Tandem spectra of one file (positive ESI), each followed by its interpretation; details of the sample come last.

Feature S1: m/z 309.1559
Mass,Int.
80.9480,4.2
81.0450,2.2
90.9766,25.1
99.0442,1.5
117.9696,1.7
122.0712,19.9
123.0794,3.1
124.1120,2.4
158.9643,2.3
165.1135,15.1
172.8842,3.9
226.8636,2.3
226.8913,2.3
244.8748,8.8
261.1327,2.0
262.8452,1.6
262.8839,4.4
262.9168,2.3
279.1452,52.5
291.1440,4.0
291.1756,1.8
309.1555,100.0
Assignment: Precursor loses CH2O to 279.1452. By mass alone: 165.1135 C8H13N4+, 122.0712 C6H8N3+. No formula scored well. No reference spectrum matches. It comes off at 42 s.

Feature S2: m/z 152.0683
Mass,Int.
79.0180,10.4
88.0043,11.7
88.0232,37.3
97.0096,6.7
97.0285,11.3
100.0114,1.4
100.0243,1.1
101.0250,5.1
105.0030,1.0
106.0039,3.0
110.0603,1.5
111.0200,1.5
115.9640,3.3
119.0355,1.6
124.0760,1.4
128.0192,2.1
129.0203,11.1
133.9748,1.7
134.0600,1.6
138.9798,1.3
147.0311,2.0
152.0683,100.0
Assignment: Composition C6H11NNaO2+; not identified further. This ion alone may not settle the call. It comes off at 42 s.

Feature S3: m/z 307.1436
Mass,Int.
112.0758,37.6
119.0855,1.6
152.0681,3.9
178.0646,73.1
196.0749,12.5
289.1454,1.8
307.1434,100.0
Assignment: Ranked ion formulas (unconfirmed): C19H19N2O2+ (64% of fragment height). Top candidate: [M+H]+ of C19H18N2O2. Assuming C19H19N2O2+: peaks explained: 196.0749 C13H10NO+, 178.0646 C13H8N+, 112.0758 C6H10NO+. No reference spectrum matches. It comes off at 69 s.

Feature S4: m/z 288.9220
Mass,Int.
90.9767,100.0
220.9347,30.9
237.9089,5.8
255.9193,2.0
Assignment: Reads as inorganic or metal-containing ion. Estimated probability 0.80. It comes off at 91 s.

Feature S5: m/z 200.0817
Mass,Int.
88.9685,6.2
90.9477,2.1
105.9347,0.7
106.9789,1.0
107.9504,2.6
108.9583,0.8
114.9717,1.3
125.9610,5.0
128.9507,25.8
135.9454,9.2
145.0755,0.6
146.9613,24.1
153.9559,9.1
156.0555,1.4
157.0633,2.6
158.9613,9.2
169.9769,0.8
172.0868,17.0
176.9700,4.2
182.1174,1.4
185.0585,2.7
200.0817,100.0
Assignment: Precursor loses CO to 172.0868. By mass alone: 172.0868 C10H10N3+, 156.0555 C9H6N3+. No formula scored well. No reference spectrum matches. It comes off at 161 s.

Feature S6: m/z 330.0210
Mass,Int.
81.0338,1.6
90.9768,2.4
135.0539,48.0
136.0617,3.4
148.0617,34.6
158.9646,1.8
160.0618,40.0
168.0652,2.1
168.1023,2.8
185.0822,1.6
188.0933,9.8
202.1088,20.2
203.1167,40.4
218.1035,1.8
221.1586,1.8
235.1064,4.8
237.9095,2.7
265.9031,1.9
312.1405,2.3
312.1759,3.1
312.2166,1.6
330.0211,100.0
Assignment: No formula scored well. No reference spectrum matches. It comes off at 161 s.

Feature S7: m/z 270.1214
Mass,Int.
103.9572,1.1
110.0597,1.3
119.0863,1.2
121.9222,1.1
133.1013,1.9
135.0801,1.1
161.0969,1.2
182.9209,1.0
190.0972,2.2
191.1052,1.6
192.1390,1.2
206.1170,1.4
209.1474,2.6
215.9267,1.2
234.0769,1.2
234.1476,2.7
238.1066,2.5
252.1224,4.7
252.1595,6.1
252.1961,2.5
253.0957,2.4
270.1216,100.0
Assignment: Composition C13H17N3NaO2+; not identified further. This ion alone may not settle the call. It comes off at 164 s.

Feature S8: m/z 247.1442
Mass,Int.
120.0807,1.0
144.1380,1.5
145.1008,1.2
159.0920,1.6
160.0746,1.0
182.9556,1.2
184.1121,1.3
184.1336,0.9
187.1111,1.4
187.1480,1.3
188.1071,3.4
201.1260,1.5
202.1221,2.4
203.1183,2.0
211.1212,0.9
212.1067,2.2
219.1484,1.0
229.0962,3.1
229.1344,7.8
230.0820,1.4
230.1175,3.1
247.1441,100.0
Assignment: Ion formula probably C14H19N2O2+. Estimated probability 0.52. It comes off at 170 s.
Fragment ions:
  m/z 120.0807 C8H10N+
  m/z 145.1008 C11H13+
  m/z 159.0920 C10H11N2+
  m/z 184.1121 C13H14N+
  m/z 187.1111 C13H15O+
  m/z 188.1071 C12H14NO+
  m/z 202.1221 C13H16NO+
  m/z 203.1183 C12H15N2O+
  m/z 212.1067 C14H14NO+
  m/z 219.1484 C13H19N2O+
  m/z 229.1344 C14H17N2O+
  m/z 230.1175 C14H16NO2+
  m/z 247.1441 C14H19N2O2+ (precursor)

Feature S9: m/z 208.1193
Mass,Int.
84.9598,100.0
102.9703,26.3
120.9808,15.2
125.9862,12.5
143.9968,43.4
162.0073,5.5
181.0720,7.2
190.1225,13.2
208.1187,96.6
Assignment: Ion formula probably C9H14N5O+. This ion alone may not settle the call. Much of the strong signal is not assigned to this ion. It comes off at 171 s.

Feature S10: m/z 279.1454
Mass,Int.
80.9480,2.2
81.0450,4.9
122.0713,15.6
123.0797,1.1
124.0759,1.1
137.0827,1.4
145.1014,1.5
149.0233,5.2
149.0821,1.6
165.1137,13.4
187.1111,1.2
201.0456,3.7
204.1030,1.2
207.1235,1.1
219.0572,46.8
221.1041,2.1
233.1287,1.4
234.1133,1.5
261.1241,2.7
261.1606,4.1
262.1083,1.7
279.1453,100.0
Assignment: By mass alone: 165.1137 C8H13N4+, 122.0713 C6H8N3+, 81.0450 C4H5N2+. No formula scored well. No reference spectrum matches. It comes off at 174 s.

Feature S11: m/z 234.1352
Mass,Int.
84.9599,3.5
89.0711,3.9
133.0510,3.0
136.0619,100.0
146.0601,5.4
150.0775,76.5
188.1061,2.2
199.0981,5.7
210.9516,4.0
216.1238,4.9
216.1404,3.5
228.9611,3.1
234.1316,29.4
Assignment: Likely formula C11H15N5O ([M+H]+, ion C11H16N5O+). Estimated probability 0.74. It comes off at 174 s.
Fragment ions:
  m/z 136.0619 C5H6N5+
  m/z 146.0601 C9H8NO+
  m/z 150.0775 C6H8N5+
  m/z 199.0981 C11H11N4+
  m/z 216.1238 C11H14N5+

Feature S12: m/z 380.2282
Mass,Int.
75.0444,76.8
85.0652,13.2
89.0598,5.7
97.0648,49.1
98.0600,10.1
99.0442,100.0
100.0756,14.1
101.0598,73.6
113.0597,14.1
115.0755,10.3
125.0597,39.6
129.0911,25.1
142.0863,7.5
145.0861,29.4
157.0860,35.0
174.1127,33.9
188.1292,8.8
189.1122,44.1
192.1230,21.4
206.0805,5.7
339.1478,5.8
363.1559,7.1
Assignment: Ion formula probably C17H34NO8+. This scan alone may not settle the call. Estimated probability 0.68. It comes off at 178 s.
Fragment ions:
  m/z 75.0444 C3H7O2+
  m/z 85.0652 C5H9O+
  m/z 89.0598 C4H9O2+
  m/z 97.0648 C6H9O+
  m/z 98.0600 C5H8NO+
  m/z 99.0442 C5H7O2+
  m/z 100.0756 C5H10NO+
  m/z 101.0598 C5H9O2+
  m/z 113.0597 C6H9O2+
  m/z 115.0755 C6H11O2+
  m/z 125.0597 C7H9O2+
  m/z 129.0911 C7H13O2+
  m/z 142.0863 C7H12NO2+
  m/z 145.0861 C7H13O3+
  m/z 157.0860 C8H13O3+
  m/z 174.1127 C8H16NO3+
  m/z 189.1122 C9H17O4+
  m/z 192.1230 C8H18NO4+
  m/z 206.0805 C11H12NO3+

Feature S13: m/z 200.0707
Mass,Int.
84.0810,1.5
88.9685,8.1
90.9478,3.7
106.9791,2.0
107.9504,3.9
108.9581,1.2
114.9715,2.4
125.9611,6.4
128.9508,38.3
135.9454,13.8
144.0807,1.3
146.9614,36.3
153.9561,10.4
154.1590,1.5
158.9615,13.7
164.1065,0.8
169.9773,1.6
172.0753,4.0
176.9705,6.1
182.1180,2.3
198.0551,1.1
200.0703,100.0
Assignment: Ion formula probably C12H10NO2+. The call may need more than this one scan. Much of the strong signal is not assigned to this ion. It comes off at 180 s.

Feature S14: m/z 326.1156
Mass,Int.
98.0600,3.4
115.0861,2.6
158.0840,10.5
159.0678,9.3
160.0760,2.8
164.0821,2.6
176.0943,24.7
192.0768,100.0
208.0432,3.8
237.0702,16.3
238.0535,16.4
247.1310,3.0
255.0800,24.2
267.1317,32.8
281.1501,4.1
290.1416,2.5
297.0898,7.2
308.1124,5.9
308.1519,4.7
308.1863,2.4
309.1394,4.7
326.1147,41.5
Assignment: Ion formula probably C14H20N3O4S+. This scan alone may not settle the call. Estimated probability 0.65. It comes off at 189 s.
Fragment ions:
  m/z 158.0840 C10H10N2+•
  m/z 176.0943 C10H12N2O+•
  m/z 192.0768 C9H10N3O2+
  m/z 237.0702 C11H13N2O2S+
  m/z 238.0535 C11H12NO3S+
  m/z 255.0800 C11H15N2O3S+
  m/z 297.0898 C13H17N2O4S+
  m/z 326.1147 C14H20N3O4S+ (precursor)

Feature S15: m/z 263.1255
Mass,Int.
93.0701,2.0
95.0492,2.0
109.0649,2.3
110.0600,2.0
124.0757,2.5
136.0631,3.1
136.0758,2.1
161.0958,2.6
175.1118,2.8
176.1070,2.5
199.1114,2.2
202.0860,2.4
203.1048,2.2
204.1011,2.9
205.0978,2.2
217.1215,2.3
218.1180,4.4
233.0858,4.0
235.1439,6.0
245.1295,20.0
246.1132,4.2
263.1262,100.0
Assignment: Precursor loses C2H4O2 to 203.1048. By mass alone: 124.0757 C7H10NO+, 110.0600 C6H8NO+, 109.0649 C7H9O+, 95.0492 C6H7O+, 93.0701 C7H9+. No formula scored well. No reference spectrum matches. It comes off at 190 s.

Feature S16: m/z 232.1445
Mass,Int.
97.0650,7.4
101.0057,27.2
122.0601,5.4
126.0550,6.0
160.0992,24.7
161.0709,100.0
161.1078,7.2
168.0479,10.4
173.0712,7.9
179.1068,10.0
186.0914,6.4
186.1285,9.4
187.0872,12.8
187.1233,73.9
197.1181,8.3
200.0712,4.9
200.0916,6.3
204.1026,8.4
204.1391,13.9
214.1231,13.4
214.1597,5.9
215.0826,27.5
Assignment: Ion formula probably C13H18N3O+. The call may need more than this one scan. Estimated probability 0.67. It comes off at 194 s.
Fragment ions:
  m/z 97.0650 C6H9O+
  m/z 122.0601 C7H8NO+
  m/z 160.0992 C10H12N2+•
  m/z 161.0709 C9H9N2O+
  m/z 161.1078 C10H13N2+
  m/z 173.0712 C10H9N2O+
  m/z 186.0914 C12H12NO+
  m/z 187.0872 C11H11N2O+
  m/z 187.1233 C12H15N2+

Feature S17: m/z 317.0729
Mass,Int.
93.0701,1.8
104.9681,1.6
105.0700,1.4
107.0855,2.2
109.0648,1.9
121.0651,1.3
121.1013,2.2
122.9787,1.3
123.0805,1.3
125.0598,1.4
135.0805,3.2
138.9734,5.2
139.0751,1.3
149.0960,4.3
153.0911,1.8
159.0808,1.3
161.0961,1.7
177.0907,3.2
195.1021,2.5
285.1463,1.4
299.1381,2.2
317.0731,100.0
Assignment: By mass alone: 153.0911 C9H13O2+, 135.0805 C9H11O+, 125.0598 C7H9O2+, 123.0805 C8H11O+, 121.0651 C8H9O+, 109.0648 C7H9O+, 107.0855 C8H11+, 105.0700 C8H9+, 93.0701 C7H9+. No formula scored well. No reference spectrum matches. It comes off at 195 s.

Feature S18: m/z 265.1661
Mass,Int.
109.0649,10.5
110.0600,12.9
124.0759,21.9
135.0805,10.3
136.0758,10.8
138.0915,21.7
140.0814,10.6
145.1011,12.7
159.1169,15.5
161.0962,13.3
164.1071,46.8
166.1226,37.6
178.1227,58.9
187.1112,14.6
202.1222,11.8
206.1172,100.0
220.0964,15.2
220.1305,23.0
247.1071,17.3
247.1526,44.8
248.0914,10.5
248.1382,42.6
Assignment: Ranked ion formulas (unconfirmed): C13H21N4O2+ (70% of fragment height). Top candidate: [M+H]+ of C13H20N4O2. Assuming C13H21N4O2+: fragments: 206.1172 C12H16NO2+, 178.1227 C11H16NO+, 166.1226 C10H16NO+, 164.1071 C10H14NO+, 161.0962 C11H13O+, 145.1011 C11H13+, 140.0814 C6H10N3O+, 138.0915 C8H12NO+, 136.0758 C8H10NO+, 135.0805 C9H11O+, 124.0759 C7H10NO+, 110.0600 C6H8NO+, 109.0649 C7H9O+. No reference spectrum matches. It comes off at 201 s.

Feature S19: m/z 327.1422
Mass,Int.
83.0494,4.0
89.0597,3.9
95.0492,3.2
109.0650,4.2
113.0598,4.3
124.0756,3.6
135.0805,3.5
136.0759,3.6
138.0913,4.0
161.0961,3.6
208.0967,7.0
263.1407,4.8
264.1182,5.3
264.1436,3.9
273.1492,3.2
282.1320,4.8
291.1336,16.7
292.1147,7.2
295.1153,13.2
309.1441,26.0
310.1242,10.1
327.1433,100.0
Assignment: Precursor loses CH4O to 295.1153. By mass alone: 138.0913 C8H12NO+, 136.0759 C8H10NO+, 135.0805 C9H11O+, 124.0756 C7H10NO+, 113.0598 C6H9O2+, 109.0650 C7H9O+, 95.0492 C6H7O+, 89.0597 C4H9O2+, 83.0494 C5H7O+. Commonly read as 89.0597 (polyethylene glycol unit), though other structures fit. No formula scored well. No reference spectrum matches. It comes off at 207 s.

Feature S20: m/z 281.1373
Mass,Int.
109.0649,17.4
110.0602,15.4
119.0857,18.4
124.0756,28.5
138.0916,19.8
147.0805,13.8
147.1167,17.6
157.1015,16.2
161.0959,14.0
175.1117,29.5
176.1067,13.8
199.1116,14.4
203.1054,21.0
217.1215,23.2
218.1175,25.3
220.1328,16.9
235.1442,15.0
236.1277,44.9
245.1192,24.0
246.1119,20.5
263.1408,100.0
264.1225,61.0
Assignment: Precursor loses CH2O2 + H2O to 217.1215, C6H10O5 to 119.0857. By mass alone: 157.1015 C12H13+, 147.1167 C11H15+, 138.0916 C8H12NO+, 124.0756 C7H10NO+, 119.0857 C9H11+, 110.0602 C6H8NO+, 109.0649 C7H9O+. No formula scored well. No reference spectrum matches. It comes off at 207 s.

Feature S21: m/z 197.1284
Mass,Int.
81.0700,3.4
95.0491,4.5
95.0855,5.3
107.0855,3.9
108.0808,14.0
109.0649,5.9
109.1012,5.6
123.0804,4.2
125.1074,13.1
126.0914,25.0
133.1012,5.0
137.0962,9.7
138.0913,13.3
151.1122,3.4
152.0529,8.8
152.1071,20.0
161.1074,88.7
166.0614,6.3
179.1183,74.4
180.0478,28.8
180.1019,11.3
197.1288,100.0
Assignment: Likely formula C10H16N2O2 ([M+H]+, ion C10H17N2O2+). Estimated probability 0.72. It comes off at 208 s.
Fragment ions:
  m/z 95.0491 C6H7O+
  m/z 95.0855 C7H11+
  m/z 107.0855 C8H11+
  m/z 108.0808 C7H10N+
  m/z 109.0649 C7H9O+
  m/z 109.1012 C8H13+
  m/z 123.0804 C8H11O+
  m/z 125.1074 C7H13N2+
  m/z 126.0914 C7H12NO+
  m/z 137.0962 C9H13O+
  m/z 138.0913 C8H12NO+
  m/z 152.1071 C9H14NO+
  m/z 161.1074 C10H13N2+
  m/z 179.1183 C10H15N2O+
  m/z 180.1019 C10H14NO2+
  m/z 197.1288 C10H17N2O2+ (precursor)

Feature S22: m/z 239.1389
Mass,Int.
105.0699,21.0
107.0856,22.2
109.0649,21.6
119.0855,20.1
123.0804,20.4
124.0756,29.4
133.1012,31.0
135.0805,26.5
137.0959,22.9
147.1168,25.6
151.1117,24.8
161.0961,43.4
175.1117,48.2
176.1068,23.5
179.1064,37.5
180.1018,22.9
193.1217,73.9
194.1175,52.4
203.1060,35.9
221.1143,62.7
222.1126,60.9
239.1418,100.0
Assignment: Precursor loses NH3 to 222.1126, CH3NO to 194.1175. By mass alone: 151.1117 C10H15O+, 147.1168 C11H15+, 137.0959 C9H13O+, 135.0805 C9H11O+, 133.1012 C10H13+, 124.0756 C7H10NO+, 123.0804 C8H11O+, 119.0855 C9H11+, 109.0649 C7H9O+, 107.0856 C8H11+, 105.0699 C8H9+. No formula scored well. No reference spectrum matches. It comes off at 212 s.

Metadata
Source given for the study: environmental samples
Acquired on: Q Exactive
Material: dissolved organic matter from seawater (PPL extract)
Setting: oxycline
Method: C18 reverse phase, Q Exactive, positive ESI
Extract: solid phase extraction (PPL), methanol
Title: Lab ETNP 2017 and 2018
